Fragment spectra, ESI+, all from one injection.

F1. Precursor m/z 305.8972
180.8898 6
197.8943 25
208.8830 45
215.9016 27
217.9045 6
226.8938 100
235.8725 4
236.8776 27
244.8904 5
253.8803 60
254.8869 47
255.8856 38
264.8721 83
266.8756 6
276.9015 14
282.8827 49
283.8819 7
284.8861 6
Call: Likely inorganic or metal-containing ion. Estimated probability 0.80. RT 0.1 min.

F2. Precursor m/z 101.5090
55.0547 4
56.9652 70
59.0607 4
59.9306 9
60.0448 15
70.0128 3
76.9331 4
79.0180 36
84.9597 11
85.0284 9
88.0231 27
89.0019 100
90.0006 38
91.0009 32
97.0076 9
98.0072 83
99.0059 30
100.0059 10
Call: Unknown. RT 0.1 min.

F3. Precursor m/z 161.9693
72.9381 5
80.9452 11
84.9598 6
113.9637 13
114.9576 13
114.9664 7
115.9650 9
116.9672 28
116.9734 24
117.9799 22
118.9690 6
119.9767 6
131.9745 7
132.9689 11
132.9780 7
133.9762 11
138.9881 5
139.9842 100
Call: Likely inorganic or metal-containing ion. Estimated probability 0.80. RT 0.2 min.

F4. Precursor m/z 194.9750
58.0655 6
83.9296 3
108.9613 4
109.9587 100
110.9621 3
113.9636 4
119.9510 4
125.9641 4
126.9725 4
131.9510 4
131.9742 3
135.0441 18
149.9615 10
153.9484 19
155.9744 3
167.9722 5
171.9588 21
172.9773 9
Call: Likely inorganic or metal-containing ion. Estimated probability 0.80. RT 0.3 min.

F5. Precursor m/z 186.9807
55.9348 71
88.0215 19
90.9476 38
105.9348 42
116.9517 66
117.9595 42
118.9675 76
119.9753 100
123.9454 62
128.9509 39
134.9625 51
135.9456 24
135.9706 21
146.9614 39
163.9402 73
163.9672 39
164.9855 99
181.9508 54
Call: Likely inorganic or metal-containing ion. Estimated probability 0.80. RT 0.3 min.

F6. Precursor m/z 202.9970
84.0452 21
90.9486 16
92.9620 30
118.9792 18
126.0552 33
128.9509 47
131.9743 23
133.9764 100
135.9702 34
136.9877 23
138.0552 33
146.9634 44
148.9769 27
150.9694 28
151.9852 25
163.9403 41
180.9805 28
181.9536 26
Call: Unassigned. RT 0.3 min.

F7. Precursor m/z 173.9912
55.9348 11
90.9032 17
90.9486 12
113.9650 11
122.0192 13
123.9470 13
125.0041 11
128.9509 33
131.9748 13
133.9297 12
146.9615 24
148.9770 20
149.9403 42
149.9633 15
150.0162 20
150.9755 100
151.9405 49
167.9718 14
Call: Likely inorganic or metal-containing ion. Estimated probability 0.80. RT 0.3 min.

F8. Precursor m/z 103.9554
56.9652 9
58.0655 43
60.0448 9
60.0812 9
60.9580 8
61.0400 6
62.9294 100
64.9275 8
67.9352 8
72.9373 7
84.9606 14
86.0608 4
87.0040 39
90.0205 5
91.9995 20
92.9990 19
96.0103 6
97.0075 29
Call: Unassigned. RT 0.4 min.

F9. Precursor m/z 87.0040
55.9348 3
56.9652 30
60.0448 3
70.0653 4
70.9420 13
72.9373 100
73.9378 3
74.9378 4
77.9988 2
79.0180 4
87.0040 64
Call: Likely inorganic or metal-containing ion. Estimated probability 0.80. RT 0.5 min.

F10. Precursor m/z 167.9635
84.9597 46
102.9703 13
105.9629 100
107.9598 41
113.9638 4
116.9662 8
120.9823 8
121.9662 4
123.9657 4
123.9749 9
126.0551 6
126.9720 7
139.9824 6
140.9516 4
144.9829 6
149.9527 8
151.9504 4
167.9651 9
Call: Likely inorganic or metal-containing ion. Estimated probability 0.80. RT 0.9 min.

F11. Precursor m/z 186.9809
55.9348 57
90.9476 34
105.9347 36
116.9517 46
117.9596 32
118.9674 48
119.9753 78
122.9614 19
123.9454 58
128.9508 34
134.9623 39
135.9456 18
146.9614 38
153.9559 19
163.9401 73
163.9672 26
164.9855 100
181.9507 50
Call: Likely inorganic or metal-containing ion. Estimated probability 0.80. RT 0.9 min.

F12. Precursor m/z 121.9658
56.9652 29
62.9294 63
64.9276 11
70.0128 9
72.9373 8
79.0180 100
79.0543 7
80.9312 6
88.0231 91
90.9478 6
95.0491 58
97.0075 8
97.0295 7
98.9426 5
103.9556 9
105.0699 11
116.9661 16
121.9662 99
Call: Unassigned. RT 1.0 min.

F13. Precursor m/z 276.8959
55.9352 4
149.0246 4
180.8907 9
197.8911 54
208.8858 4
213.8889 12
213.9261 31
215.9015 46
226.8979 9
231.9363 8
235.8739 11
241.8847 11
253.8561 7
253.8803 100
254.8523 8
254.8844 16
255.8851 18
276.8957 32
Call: Likely inorganic or metal-containing ion. Estimated probability 0.80. RT 1.0 min.

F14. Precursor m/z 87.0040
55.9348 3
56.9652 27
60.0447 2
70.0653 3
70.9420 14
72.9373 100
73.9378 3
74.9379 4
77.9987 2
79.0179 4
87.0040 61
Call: Likely inorganic or metal-containing ion. Estimated probability 0.80. RT 1.1 min.

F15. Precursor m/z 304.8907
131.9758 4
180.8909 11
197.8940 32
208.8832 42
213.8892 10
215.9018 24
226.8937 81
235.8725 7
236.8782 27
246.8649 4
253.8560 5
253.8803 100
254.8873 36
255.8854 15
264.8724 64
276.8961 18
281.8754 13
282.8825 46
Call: Likely inorganic or metal-containing ion. Estimated probability 0.80. RT 1.1 min.

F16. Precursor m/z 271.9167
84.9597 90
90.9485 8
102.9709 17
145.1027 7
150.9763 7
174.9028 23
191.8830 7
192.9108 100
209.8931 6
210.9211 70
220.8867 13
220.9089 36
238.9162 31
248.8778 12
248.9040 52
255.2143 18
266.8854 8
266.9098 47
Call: Likely inorganic or metal-containing ion. Estimated probability 0.80. RT 1.1 min.

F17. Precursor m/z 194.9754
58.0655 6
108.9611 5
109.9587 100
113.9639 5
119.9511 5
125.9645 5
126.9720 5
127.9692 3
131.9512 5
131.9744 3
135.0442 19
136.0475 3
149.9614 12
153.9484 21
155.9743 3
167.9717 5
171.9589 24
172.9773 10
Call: Likely inorganic or metal-containing ion. Estimated probability 0.80. RT 1.2 min.

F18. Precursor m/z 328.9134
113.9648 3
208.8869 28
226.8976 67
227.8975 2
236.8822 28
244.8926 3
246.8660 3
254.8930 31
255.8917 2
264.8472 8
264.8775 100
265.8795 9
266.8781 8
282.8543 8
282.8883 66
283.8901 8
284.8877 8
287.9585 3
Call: Likely inorganic or metal-containing ion. Estimated probability 0.80. RT 1.2 min.

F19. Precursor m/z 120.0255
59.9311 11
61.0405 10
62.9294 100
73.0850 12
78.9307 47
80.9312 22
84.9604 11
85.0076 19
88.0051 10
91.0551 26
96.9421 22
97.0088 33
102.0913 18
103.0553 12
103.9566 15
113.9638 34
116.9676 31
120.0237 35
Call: Likely inorganic or metal-containing ion. Estimated probability 0.80. RT 1.3 min.

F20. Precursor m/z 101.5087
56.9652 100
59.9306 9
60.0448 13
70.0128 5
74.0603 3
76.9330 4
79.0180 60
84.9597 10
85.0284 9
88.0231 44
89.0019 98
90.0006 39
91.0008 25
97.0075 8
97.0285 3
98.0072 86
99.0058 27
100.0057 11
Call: No confident match or formula. RT 1.3 min.

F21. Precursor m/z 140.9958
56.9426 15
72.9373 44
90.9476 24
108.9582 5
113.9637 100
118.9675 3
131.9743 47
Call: Likely inorganic or metal-containing ion. Estimated probability 0.80. RT 1.4 min.

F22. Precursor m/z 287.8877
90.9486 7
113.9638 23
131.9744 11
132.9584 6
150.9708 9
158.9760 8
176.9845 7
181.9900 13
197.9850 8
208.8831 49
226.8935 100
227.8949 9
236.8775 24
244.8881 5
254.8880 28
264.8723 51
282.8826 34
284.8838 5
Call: Likely inorganic or metal-containing ion. Estimated probability 0.80. RT 1.5 min.

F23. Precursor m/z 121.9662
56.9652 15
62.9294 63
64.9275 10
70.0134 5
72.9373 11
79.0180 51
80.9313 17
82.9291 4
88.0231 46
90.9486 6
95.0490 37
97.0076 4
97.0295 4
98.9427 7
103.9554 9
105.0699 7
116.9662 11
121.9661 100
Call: Precursor loses H2O to 103.9554. RT 1.7 min.

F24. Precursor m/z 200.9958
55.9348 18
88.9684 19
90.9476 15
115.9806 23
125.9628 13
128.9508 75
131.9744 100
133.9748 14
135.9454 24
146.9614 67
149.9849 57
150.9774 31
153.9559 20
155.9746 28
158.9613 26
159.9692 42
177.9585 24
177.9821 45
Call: Likely inorganic or metal-containing ion. Estimated probability 0.80. RT 1.8 min.

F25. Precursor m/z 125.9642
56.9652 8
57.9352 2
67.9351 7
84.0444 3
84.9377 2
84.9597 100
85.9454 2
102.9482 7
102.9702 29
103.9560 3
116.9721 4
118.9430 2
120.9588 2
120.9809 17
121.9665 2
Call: Likely inorganic or metal-containing ion. Estimated probability 0.80. RT 1.8 min.

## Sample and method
Mass spectrometer: Q-Exactive
Run details: run type: blank
Dataset: Mouse Fecal Metabolites
Accession: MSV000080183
